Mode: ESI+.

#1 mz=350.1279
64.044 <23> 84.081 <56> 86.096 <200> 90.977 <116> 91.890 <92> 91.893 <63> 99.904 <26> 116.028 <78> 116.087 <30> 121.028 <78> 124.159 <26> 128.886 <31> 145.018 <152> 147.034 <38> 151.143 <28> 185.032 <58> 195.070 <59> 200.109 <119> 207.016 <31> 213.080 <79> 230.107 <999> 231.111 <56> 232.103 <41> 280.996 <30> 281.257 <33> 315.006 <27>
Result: Fragments with one fitting formula: 86.096 C5H12N+, 84.081 C5H10N+. No confident formula. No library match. Eluted at 200 s.

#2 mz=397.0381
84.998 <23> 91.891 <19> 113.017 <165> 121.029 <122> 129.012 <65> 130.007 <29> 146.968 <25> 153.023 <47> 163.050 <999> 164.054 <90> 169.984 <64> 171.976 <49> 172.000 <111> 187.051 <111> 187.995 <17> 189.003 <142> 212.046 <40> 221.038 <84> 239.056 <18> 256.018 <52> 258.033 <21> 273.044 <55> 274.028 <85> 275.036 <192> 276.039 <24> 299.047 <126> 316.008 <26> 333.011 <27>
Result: No confident formula. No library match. Eluted at 202 s.

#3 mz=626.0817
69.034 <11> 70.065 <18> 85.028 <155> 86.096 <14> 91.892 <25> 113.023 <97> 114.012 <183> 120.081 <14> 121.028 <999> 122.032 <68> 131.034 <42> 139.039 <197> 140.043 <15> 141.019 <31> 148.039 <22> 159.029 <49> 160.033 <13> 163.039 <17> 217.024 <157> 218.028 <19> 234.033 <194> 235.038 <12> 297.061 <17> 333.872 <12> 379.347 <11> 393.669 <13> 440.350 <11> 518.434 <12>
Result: Fragments with one fitting formula: 139.039 C7H7O3+, 113.023 C5H5O3+, 85.028 C4H5O2+. No confident formula. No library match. Eluted at 202 s.

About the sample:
Species: Homo sapiens
Instrument: Q Exactive
Preparation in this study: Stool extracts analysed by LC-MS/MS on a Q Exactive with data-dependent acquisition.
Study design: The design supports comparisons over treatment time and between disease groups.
Time: week 0
Clinical group: Crohn's disease
Material: feces
Title: Untargeted Metabolomics Samples UCSD
Keywords: untargeted metabolomics, LCMS
